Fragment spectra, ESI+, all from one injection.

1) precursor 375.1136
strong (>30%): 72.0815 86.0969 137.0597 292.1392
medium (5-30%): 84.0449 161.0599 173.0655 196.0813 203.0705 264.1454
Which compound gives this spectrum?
Fragments with one fitting formula: 86.0969 C5H12N+, 84.0449 C4H6NO+. Possible markers: 86.0969 (leucine or isoleucine immonium), 84.0449 (glutamate or glutamine fragment). No formula scored well. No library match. Energy setting: 27.5.

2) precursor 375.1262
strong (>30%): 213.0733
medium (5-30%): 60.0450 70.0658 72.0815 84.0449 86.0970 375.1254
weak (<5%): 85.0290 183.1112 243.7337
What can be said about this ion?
Precursor loses C6H10O5 to 213.0733. Fragments with one fitting formula: 86.0970 C5H12N+, 84.0449 C4H6NO+, 60.0450 C2H6NO+. No formula scored well. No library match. Energy setting: 27.5.

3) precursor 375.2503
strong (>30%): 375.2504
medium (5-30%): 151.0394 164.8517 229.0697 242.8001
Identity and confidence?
Best ion formula, uncertain: C21H36NaO4+. Energy setting: 27.5.

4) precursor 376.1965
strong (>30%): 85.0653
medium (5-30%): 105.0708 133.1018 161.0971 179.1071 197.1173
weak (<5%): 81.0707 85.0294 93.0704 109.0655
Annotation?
Best ion formula, uncertain: C17H30NO8+. Energy setting: 27.5.
Fragment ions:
  81.0707: C6H9+
  85.0653: C5H9O+
  105.0708: C8H9+
  109.0655: C7H9O+
  133.1018: C10H13+
  161.0971: C11H13O+
  179.1071: C11H15O2+
  197.1173: C11H17O3+

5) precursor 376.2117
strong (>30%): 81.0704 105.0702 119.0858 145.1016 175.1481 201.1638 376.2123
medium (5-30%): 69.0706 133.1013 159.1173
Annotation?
C21H30NO5+; most likely C21H29NO5 as [M+H]+. No structure assigned. Energy setting: 27.5.
Fragment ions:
  69.0706: C5H9+
  81.0704: C6H9+
  105.0702: C8H9+
  119.0858: C9H11+
  133.1013: C10H13+
  145.1016: C11H13+
  159.1173: C12H15+
  175.1481: C13H19+
  201.1638: C15H21+
  376.2123: precursor

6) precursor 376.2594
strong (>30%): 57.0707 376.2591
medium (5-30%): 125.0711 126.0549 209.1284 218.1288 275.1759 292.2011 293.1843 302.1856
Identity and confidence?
[M+H]+ of C21H33N3O3, probably CC(C)(C)C(=O)Nc1cc(NC(=O)C(C)(C)C)cc(NC(=O)C(C)(C)C)c1. Likely class: Benzene and substituted derivatives. Energy setting: 27.5.
Fragment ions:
  57.0707: C4H9+ from *C(C)(C)C
  125.0711: C6H9N2O+
  126.0549: C6H8NO2+
  209.1284: C11H17N2O2+
  218.1288: C12H16N3O+
  275.1759: C16H23N2O2+ from *c1cc(NC(=O)C(C)(C)C)cc(NC(=O)C(C)(C)C)c1
  376.2591: precursor
Structure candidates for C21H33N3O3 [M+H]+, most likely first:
  75% CC(C)(C)C(=O)Nc1cc(NC(=O)C(C)(C)C)cc(NC(=O)C(C)(C)C)c1
  25% none of these

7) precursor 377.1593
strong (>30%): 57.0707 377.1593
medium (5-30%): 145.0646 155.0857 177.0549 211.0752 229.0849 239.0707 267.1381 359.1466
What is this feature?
C20H25O7+; most likely C20H24O7 as [M+H]+. No structure assigned. Energy setting: 27.5.
Fragment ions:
  57.0707: C4H9+
  145.0646: C10H9O+
  155.0857: C12H11+
  177.0549: C10H9O3+
  211.0752: C14H11O2+
  267.1381: C18H19O2+
  377.1593: precursor
Structure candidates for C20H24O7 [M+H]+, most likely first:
  10% CC1=C2C=C3OC4OC(=O)C(O)C45C(C(C)(C)C)CC(O)C35CC2OC1=O
  90% none of these

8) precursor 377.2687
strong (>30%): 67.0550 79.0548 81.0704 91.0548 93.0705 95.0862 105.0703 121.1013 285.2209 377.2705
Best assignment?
Likely the lipid MG 20:5 (C23H36O4, [M+H]+). Energy setting: 27.5.
Fragment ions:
  67.0550: C5H7+
  79.0548: C6H7+
  81.0704: C6H9+
  91.0548: C7H7+
  93.0705: C7H9+
  95.0862: C7H11+
  105.0703: C8H9+
  121.1013: C9H13+
  285.2209: C20H29O+ (C3H8O3 lost)
  377.2705: precursor

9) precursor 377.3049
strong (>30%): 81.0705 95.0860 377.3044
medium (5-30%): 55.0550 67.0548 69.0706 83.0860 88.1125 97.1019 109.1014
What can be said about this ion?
Best ion formula, uncertain: C24H41O3+. This spectrum alone may not be enough to confirm it. Energy setting: 27.5.
Fragment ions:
  55.0550: C4H7+
  67.0548: C5H7+
  69.0706: C5H9+
  81.0705: C6H9+
  83.0860: C6H11+
  95.0860: C7H11+
  97.1019: C7H13+
  109.1014: C8H13+
  377.3044: precursor

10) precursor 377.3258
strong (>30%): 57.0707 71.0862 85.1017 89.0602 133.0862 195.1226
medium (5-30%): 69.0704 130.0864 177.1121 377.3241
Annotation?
[M+H]+ of C21H44O5; a weak lead is 2-[2-[2-(2-tridecoxyethoxy)ethoxy]ethoxy]ethanol, CCCCCCCCCCCCCOCCOCCOCCOCCO or something close to it. Likely class: Organooxygen compounds. Energy setting: 27.5.
Fragment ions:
  57.0707: C4H9+
  69.0704: C5H9+
  71.0862: C5H11+
  85.1017: C6H13+
  195.1226: C8H19O5+
  377.3241: precursor
Structure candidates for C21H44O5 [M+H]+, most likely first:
  57% 2-[2-[2-(2-tridecoxyethoxy)ethoxy]ethoxy]ethanol, CCCCCCCCCCCCCOCCOCCOCCOCCO
  43% none of these

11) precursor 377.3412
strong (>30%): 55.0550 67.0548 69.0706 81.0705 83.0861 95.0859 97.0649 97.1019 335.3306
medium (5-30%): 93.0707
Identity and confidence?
Ion formula C25H45O2+; adduct and structure open. Likely class: Fatty Acyls. Energy setting: 27.5.
Fragment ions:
  55.0550: C4H7+
  67.0548: C5H7+
  69.0706: C5H9+
  81.0705: C6H9+
  83.0861: C6H11+
  93.0707: C7H9+
  95.0859: C7H11+
  97.0649: C6H9O+
  97.1019: C7H13+
  335.3306: C23H43O+ (C2H2O lost)

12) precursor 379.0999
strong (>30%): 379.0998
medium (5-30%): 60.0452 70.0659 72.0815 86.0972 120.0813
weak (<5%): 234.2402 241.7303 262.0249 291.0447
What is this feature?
Fragments with one fitting formula: 120.0813 C8H10N+. Possible markers: 120.0813 (phenylalanine immonium). No formula scored well. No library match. Energy setting: 27.5.

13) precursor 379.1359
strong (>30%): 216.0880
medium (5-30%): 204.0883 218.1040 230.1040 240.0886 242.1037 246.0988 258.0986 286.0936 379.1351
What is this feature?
C15H19N6O6+; most likely C15H18N6O6 as [M+H]+. No structure assigned. Energy setting: 27.5.
Fragment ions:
  204.0883: C9H10N5O+
  216.0880: C10H10N5O+
  218.1040: C10H12N5O+
  230.1040: C11H12N5O+
  240.0886: C12H10N5O+
  242.1037: C12H12N5O+
  246.0988: C11H12N5O2+
  258.0986: C12H12N5O2+
  286.0936: C13H12N5O3+ (C2H7NO3 lost)
  379.1351: precursor
Structure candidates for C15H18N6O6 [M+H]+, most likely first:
  22% COC(=O)NC(C(=O)O)C(O)Cc1c(C)nc2n(C)c3nc[nH]c3c(=O)n12 (in silico)
  78% none of these

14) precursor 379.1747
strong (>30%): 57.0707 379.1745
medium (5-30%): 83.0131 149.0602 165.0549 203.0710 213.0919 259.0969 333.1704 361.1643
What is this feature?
C20H27O7+; most likely C20H26O7 as [M+H]+. No structure assigned. Energy setting: 27.5.
Fragment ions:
  57.0707: C4H9+
  83.0131: C4H3O2+
  149.0602: C9H9O2+
  165.0549: C9H9O3+
  203.0710: C12H11O3+
  213.0919: C14H13O2+
  259.0969: C15H15O4+
  333.1704: C19H25O5+ (CH2O2 lost)
  361.1643: C20H25O6+ (H2O lost)
  379.1745: precursor

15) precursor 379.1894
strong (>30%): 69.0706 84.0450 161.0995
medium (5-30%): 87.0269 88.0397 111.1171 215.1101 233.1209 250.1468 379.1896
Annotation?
Precursor loses C5H7NO3 to 250.1468. Fragments with one fitting formula: 111.1171 C8H15+, 88.0397 C3H6NO2+, 84.0450 C4H6NO+. Possible markers: 84.0450 (glutamate or glutamine fragment). No formula scored well. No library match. Energy setting: 27.5.

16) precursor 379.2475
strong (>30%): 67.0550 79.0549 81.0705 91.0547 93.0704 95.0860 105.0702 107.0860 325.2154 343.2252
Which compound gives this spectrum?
C22H35O5+; most likely C22H34O5 as [M+H]+. No structure assigned. Energy setting: 27.5.
Fragment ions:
  67.0550: C5H7+
  79.0549: C6H7+
  81.0705: C6H9+
  91.0547: C7H7+
  93.0704: C7H9+
  95.0860: C7H11+
  105.0702: C8H9+
  107.0860: C8H11+

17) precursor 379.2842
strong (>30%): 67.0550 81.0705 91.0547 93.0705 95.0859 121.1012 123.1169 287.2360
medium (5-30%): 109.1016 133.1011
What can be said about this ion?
A weak lead: MG 20:4, C23H38O4, [M+H]+. Energy setting: 27.5.
Fragment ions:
  67.0550: C5H7+
  81.0705: C6H9+
  91.0547: C7H7+
  93.0705: C7H9+
  95.0859: C7H11+
  109.1016: C8H13+
  121.1012: C9H13+
  123.1169: C9H15+
  133.1011: C10H13+

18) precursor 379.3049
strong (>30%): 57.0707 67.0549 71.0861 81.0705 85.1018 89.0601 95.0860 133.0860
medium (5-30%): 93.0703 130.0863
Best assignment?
Fragments with one fitting formula: 133.0860 C6H13O3+, 130.0863 C6H12NO2+, 95.0860 C7H11+, 93.0703 C7H9+, 89.0601 C4H9O2+, 85.1018 C6H13+, 81.0705 C6H9+, 71.0861 C5H11+. Possible markers: 133.0860 (polyethylene glycol unit), 89.0601 (polyethylene glycol unit). No formula scored well. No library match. Energy setting: 27.5.

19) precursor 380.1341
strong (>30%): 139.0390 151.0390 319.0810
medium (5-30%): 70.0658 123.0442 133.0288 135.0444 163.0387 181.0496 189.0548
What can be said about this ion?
C18H22NO8+; most likely C18H18O8 as [M+NH4]+. No structure assigned. Energy setting: 27.5.
Fragment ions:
  123.0442: C7H7O2+
  133.0288: C8H5O2+
  135.0444: C8H7O2+
  139.0390: C7H7O3+
  151.0390: C8H7O3+
  163.0387: C9H7O3+
  181.0496: C9H9O4+
  189.0548: C11H9O3+
  319.0810: C16H15O7+ (C2H7NO lost)

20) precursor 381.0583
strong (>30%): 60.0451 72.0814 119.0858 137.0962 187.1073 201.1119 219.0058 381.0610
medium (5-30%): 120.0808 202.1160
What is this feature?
Precursor loses C6H10O5 to 219.0058. Fragments with one fitting formula: 137.0962 C9H13O+, 120.0808 C8H10N+, 119.0858 C9H11+. Possible markers: 120.0808 (phenylalanine immonium). No formula scored well. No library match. Energy setting: 27.5.

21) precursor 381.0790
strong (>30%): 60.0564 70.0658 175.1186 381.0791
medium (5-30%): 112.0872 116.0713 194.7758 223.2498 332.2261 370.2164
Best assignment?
Fragments with one fitting formula: 116.0713 C5H10NO2+, 112.0872 C5H10N3+. No formula scored well. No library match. Energy setting: 27.5.

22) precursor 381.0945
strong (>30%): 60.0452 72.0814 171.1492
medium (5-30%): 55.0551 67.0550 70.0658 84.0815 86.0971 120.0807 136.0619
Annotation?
Fragments with one fitting formula: 171.1492 C9H19N2O+, 136.0619 C5H6N5+, 120.0807 C8H10N+, 72.0814 C4H10N+. Possible markers: 136.0619 (protonated adenine), 120.0807 (phenylalanine immonium). No formula scored well. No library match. Energy setting: 27.5.

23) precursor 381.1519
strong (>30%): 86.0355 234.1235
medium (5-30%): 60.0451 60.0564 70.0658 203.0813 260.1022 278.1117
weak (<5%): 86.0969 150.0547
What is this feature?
No formula scored well. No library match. Energy setting: 27.5.

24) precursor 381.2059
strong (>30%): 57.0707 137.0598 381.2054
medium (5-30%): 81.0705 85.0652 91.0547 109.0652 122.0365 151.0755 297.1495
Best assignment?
Best ion formula, uncertain: C24H29O4+. Energy setting: 27.5.
Fragment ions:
  57.0707: C4H9+
  81.0705: C6H9+
  85.0652: C5H9O+
  91.0547: C7H7+
  109.0652: C7H9O+
  137.0598: C8H9O2+
  151.0755: C9H11O2+
  297.1495: C19H21O3+ (C5H8O lost)
  381.2054: precursor

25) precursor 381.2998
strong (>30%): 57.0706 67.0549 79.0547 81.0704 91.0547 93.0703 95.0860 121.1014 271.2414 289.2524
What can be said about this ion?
C23H41O4+; most likely C23H40O4 as [M+H]+. No structure assigned. Energy setting: 27.5.
Fragment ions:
  57.0706: C4H9+
  67.0549: C5H7+
  79.0547: C6H7+
  81.0704: C6H9+
  91.0547: C7H7+
  93.0703: C7H9+
  95.0860: C7H11+
  121.1014: C9H13+
  271.2414: C20H31+
  289.2524: C20H33O+ (C3H8O3 lost)

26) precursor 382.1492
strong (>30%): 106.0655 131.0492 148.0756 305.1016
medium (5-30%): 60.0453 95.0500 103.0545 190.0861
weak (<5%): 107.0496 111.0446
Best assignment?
C18H24NO8+; most likely C18H23NO8 as [M+H]+. No structure assigned. Likely class: Organooxygen compounds. Energy setting: 27.5.
Fragment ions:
  60.0453: C2H6NO+
  95.0500: C6H7O+
  103.0545: C8H7+
  106.0655: C7H8N+
  107.0496: C7H7O+
  111.0446: C6H7O2+
  131.0492: C9H7O+
  148.0756: C9H10NO+
  190.0861: C11H12NO2+
  305.1016: C16H17O6+ (C2H7NO2 lost)
Structure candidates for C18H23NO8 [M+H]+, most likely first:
  11% CC(=O)NC(CC(=O)OC1CC(O)(C(=O)O)CC(O)C1O)c1ccccc1 (in silico)
  89% none of these

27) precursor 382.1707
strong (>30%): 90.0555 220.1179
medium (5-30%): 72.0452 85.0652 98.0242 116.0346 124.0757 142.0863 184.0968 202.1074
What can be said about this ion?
[M+H]+ of C15H27NO10; a weak lead is CC(C)(COC1OC(CO)C(O)C(O)C1O)C(O)C(=O)NCCC(=O)O or something close to it. Likely class: Fatty Acyls. Energy setting: 27.5.
Fragment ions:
  72.0452: C3H6NO+
  85.0652: C5H9O+
  90.0555: C3H8NO2+
  98.0242: C4H4NO2+
  116.0346: C4H6NO3+
  124.0757: C7H10NO+
  142.0863: C7H12NO2+
  184.0968: C9H14NO3+
  202.1074: C9H16NO4+
  220.1179: C9H18NO5+
Structure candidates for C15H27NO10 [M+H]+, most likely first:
  23% CC(C)(COC1OC(CO)C(O)C(O)C1O)C(O)C(=O)NCCC(=O)O
  77% none of these

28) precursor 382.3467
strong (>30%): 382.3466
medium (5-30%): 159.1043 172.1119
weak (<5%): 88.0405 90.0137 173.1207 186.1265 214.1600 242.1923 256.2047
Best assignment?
Best ion formula, uncertain: C27H44N+. Energy setting: 27.5.
Fragment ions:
  159.1043: C11H13N+•
  172.1119: C12H14N+
  173.1207: C12H15N+•
  214.1600: C15H20N+
  382.3466: precursor
Structure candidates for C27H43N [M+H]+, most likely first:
  13% CCCC=C1C(CCCC)=C(CCCC)C(CCCC)C1c1cccc(C)n1
  3% 1-[(Z)-octadec-9-enyl]-2H-quinoline, CCCCCCCCC=CCCCCCCCCN1CC=Cc2ccccc21
  84% none of these

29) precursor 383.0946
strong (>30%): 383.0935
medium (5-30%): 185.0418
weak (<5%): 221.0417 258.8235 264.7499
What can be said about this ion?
C15H20NaO10+; most likely C15H20O10 as [M+Na]+. No structure assigned. Energy setting: 27.5.
Fragment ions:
  185.0418: C6H10NaO5+
  221.0417: C9H10NaO5+
  383.0935: precursor
Structure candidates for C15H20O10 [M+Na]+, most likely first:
  25% Benzoic acid + 1O, 2MeO, O-Hex, COc1cc(C(=O)OC2OC(CO)C(O)C(O)C2O)cc(OC)c1O
  8% COc1cc(C(=O)O)cc(CO)c1OC1OC(CO)C(O)C(O)C1O
  7% COc1cc(C(=O)OC2OC(CO)C(O)C(O)C2O)cc(O)c1OC
  7% Glucosyringic acid, COc1cc(C(=O)O)cc(OC)c1OC1OC(CO)C(O)C(O)C1O
  53% none of these

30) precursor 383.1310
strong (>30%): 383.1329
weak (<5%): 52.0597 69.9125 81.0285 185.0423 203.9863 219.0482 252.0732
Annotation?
Best ion formula, uncertain: C16H24NaO9+. Energy setting: 27.5.

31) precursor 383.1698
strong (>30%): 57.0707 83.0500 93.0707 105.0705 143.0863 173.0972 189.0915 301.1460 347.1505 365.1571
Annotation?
C19H27O8+; most likely C19H26O8 as [M+H]+. No structure assigned. Energy setting: 27.5.
Fragment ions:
  57.0707: C4H9+
  83.0500: C5H7O+
  93.0707: C7H9+
  105.0705: C8H9+
  143.0863: C11H11+
  173.0972: C12H13O+
  189.0915: C12H13O2+
  347.1505: C19H23O6+ (2 H2O lost)

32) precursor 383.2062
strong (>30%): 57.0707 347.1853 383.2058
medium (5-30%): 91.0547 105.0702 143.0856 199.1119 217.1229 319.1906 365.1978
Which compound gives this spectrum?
C20H31O7+; most likely C20H30O7 as [M+H]+. No structure assigned. Energy setting: 27.5.
Fragment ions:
  57.0707: C4H9+
  91.0547: C7H7+
  105.0702: C8H9+
  143.0856: C11H11+
  199.1119: C14H15O+
  217.1229: C14H17O2+
  319.1906: C19H27O4+ (CH2O2 + H2O lost)
  347.1853: C20H27O5+ (2 H2O lost)
  383.2058: precursor

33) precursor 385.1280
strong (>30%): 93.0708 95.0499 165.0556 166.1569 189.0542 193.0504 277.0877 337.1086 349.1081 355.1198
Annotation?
C21H21O7+; most likely C21H20O7 as [M+H]+. No structure assigned. Likely class: Furanoid lignans. Energy setting: 27.5.
Fragment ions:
  93.0708: C7H9+
  95.0499: C6H7O+
  165.0556: C9H9O3+
  189.0542: C11H9O3+
  193.0504: C10H9O4+
  337.1086: C20H17O5+ (CH4O2 lost)
  349.1081: C21H17O5+ (2 H2O lost)
Structure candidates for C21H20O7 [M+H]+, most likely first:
  13% COc1cc(CC2C(=O)OCC2Cc2ccc3c(c2)OCO3)cc2c1OCO2
  87% none of these

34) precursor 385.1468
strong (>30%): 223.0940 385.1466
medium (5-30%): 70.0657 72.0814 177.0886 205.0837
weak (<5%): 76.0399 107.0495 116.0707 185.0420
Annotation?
Precursor loses C6H10O5 to 223.0940. Fragments with one fitting formula: 107.0495 C7H7O+, 76.0399 C2H6NO2+, 70.0657 C4H8N+. No formula scored well. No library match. Energy setting: 27.5.

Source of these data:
Organism listed for the study: Ginkgo biloba
Instrument: Q Exactive
Dataset: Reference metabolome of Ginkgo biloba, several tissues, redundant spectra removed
